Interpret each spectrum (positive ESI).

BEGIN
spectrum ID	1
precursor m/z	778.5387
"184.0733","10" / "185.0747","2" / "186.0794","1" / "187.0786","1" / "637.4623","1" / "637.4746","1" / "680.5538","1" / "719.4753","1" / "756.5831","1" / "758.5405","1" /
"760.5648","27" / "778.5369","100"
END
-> Ion formula probably C44H77NO8P+. Eluted at 260 s.

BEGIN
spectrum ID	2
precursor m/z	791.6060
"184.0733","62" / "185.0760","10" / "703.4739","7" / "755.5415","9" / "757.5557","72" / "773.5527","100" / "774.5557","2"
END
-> Ion formula probably C46H84N2O6P+. Eluted at 261 s.

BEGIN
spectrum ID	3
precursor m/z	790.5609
"184.0730","44" (C5H15NO4P+) / "650.4398","1" / "702.4679","4" (C37H69NO9P+ loss of C5H12O) / "754.5350","8" (C42H77NO8P+ loss of 2 H2O) / "756.5523","49" / "772.5471","62" (C42H79NO9P+ loss of H2O) / "773.5546","1" / "790.5570","100" (C42H81NO10P+ (precursor))
END
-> Ion formula probably C42H81NO10P+. (p = 0.69). Eluted at 264 s.

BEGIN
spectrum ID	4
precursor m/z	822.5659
"184.0730","22" (C5H15NO4P+) / "639.4922","3" / "763.4824","5" / "804.5522","100" (C46H79NO8P+ loss of H2O) / "822.5623","86" (C46H81NO9P+ (precursor))
END
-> Probably PC 38:6;O, C46H80NO9P, as [M+H]+. (p = 0.83). Eluted at 265 s.

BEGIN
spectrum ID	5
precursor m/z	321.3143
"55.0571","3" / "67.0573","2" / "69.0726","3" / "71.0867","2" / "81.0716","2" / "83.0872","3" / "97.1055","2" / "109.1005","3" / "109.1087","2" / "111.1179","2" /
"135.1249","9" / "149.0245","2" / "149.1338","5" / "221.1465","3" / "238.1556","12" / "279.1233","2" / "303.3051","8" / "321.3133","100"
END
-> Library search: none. Formula: undetermined. Precursor loses H2O to 303.3051. Fragments with one fitting formula: 111.1179 C8H15+, 109.1005 C8H13+. Eluted at 270 s.

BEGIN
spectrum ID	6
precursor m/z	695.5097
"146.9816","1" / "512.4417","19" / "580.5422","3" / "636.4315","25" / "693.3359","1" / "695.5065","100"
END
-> Ion formula C37H73N2NaO6P+; adduct and structure open. Eluted at 272 s.

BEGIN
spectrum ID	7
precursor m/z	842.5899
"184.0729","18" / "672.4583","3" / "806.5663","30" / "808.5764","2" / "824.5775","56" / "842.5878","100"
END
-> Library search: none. Formula: undetermined. Precursor loses H2O to 824.5775, 2 H2O to 806.5663. Eluted at 272 s.

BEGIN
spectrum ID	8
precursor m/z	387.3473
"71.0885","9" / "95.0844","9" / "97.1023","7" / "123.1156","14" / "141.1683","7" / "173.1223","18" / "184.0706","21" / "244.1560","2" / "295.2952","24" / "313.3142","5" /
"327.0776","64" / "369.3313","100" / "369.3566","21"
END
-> Ion formula probably C23H47O4+. Eluted at 278 s.

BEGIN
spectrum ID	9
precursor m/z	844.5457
"184.0729","3" / "661.4790","12" / "785.4700","20" (C43H71NaO9P+ loss of C3H9N) / "826.5925","4" / "844.5500","100" (C46H80NNaO9P+ (precursor))
END
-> Probably PC 38:6;O, C46H80NO9P, as [M+Na]+. (p = 0.78). Eluted at 280 s.

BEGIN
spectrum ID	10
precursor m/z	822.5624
"184.0732","9" (C5H15NO4P+) / "639.4943","8" / "763.4855","14" (C43H72O9P+ loss of C3H9N) / "804.5529","32" (C46H79NO8P+ loss of H2O) / "819.9335","1" / "822.5605","100" (C46H81NO9P+ (precursor))
END
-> Probably PC 38:6;O, C46H80NO9P, as [M+H]+. (p = 0.81). Eluted at 285 s.

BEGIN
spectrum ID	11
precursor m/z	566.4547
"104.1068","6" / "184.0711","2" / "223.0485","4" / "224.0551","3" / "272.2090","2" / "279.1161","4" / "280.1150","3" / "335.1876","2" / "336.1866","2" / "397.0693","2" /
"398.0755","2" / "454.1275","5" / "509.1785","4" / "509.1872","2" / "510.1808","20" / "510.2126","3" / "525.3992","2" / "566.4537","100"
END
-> Ion formula probably C30H65NO6P+. Eluted at 286 s.

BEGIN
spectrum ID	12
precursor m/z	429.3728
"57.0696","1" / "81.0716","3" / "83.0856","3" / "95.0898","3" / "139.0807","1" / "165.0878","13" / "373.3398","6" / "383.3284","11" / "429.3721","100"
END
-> Ion formula probably C29H49O2+. This spectrum alone may not be enough to confirm it. Eluted at 296 s.

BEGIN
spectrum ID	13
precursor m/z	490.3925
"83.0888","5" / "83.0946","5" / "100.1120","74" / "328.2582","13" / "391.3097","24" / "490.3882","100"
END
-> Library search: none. Ranked ion formulas (unconfirmed): C27H56NO4S+, score 0.09. Fragments with one fitting formula: 100.1120 C6H14N+. Eluted at 296 s.

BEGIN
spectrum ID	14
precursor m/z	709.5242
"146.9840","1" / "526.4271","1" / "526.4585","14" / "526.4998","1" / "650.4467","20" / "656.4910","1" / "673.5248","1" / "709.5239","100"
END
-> Ion formula C38H75N2NaO6P+; adduct and structure open. Eluted at 297 s.

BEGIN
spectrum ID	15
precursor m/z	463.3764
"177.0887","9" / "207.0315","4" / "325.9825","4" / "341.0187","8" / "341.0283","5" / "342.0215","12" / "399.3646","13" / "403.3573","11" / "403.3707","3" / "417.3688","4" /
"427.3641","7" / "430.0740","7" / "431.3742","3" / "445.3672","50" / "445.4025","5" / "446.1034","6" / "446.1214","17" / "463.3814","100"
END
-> Ion formula probably C29H51O4+. This spectrum alone may not be enough to confirm it. Eluted at 304 s.

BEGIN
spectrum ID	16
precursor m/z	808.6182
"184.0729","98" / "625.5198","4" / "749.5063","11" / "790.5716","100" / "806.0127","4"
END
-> Ion formula probably C47H87NO7P+. Eluted at 305 s.

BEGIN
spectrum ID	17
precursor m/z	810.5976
"184.0731","20" (C5H15NO4P+) / "792.5873","68" (C46H83NO7P+ loss of H2O) / "810.5945","100" (C46H85NO8P+ (precursor))
END
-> Likely formula C46H84NO8P ([M+H]+, ion C46H85NO8P+). Likely class: Glycerophospholipids. (p = 0.89). Eluted at 305 s.

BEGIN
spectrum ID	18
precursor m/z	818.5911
"184.0729","33" (C5H15NO4P+) / "678.4703","1" / "730.4991","2" / "759.4592","1" / "782.5656","6" (C44H81NO8P+ loss of 2 H2O) / "784.5825","36" / "800.5776","51" (C44H83NO9P+ loss of H2O) / "818.5877","100" (C44H85NO10P+ (precursor))
END
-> Tentatively the lipid PC 36:2;O2 (C44H84NO10P, [M+H]+). (p = 0.56). Eluted at 308 s.

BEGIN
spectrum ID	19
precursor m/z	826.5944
"184.0729","20" (C5H15NO4P+) / "767.5102","3" / "808.5824","100" (C46H83NO8P+ loss of H2O) / "826.5889","88" (C46H85NO9P+ (precursor))
END
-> Tentatively the lipid PC 38:4;O (C46H84NO9P, [M+H]+). This scan alone may not settle the call. (p = 0.69). Eluted at 309 s.

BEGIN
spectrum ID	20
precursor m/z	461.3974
"131.0884","3" / "137.0961","3" (C9H13O+) / "145.0997","3" / "149.0937","3" / "165.0935","3" / "177.0902","11" (C11H13O2+) / "191.1424","5" (C13H19O+) / "201.1636","3" (C15H21+) / "331.2657","3" / "359.2973","3" /
"383.3584","4" / "387.3643","5" (C27H47O+ loss of C3H6O2) / "401.3749","5" (C28H49O+ loss of C2H4O2) / "401.3886","4" / "403.3516","3" / "411.3573","7" / "429.3725","48" (C29H49O2+ loss of CH4O) / "461.4003","100" (C30H53O3+ (precursor))
END
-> Ion formula probably C30H53O3+. (p = 0.80). Eluted at 309 s.
Ranked candidates for C30H52O3 [M+H]+: COC1(OC)CCC2(C)C(C1)C(=O)CC1C2CCC2(C)C(C(C)CCC(C)C(C)C)CCC12 (0.05); COC1Cc2c(C)c(O)c(C)c(C)c2OC1(C)CCCC(C)CCCC(C)CCCC(C)C (0.03); Schleicherastatin 1, CCC(CC(O)C(C)C1CCC2C3C(OC)C=C4CC(O)CCC4(C)C3CCC12C)C(C)C (0.03); other (0.89)

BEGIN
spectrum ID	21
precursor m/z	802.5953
"184.0726","20" (C5H15NO4P+) / "784.5825","100" (C44H83NO8P+ loss of H2O) / "802.5916","57" (C44H85NO9P+ (precursor))
END
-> Ion formula probably C44H85NO9P+. Another ion of the same compound would help confirm this. (p = 0.59). Eluted at 311 s.

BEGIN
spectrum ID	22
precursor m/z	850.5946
"184.0728","18" (C5H15NO4P+) / "667.5236","3" / "791.5112","5" / "832.5842","88" (C48H83NO8P+ loss of H2O) / "850.5934","100" (C48H85NO9P+ (precursor))
END
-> Tentatively the lipid PC 40:6;O (C48H84NO9P, [M+H]+). (p = 0.53). Eluted at 311 s.

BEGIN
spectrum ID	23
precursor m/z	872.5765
"689.5061","13" / "813.5013","19" (C45H75NaO9P+ loss of C3H9N) / "872.5757","100" (C48H84NNaO9P+ (precursor))
END
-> Probably PC 40:6;O, C48H84NO9P, as [M+Na]+. (p = 0.83). Eluted at 314 s.

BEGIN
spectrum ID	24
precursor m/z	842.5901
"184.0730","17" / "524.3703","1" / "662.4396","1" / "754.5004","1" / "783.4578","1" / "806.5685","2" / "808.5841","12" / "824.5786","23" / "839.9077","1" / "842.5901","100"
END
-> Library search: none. Formula: undetermined. Precursor loses H2O to 824.5786, 2 H2O to 806.5685. Eluted at 316 s.

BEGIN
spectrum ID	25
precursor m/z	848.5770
"184.0729","1" / "665.5090","14" / "789.5013","20" (C43H75NaO9P+ loss of C3H9N) / "830.5729","1" / "845.8411","1" / "848.5751","100" (C46H84NNaO9P+ (precursor))
END
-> Probably PC 38:4;O, C46H84NO9P, as [M+Na]+. (p = 0.88). Eluted at 317 s.

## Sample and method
Source: Homo sapiens
Sample metadata: material: plasma
Dataset: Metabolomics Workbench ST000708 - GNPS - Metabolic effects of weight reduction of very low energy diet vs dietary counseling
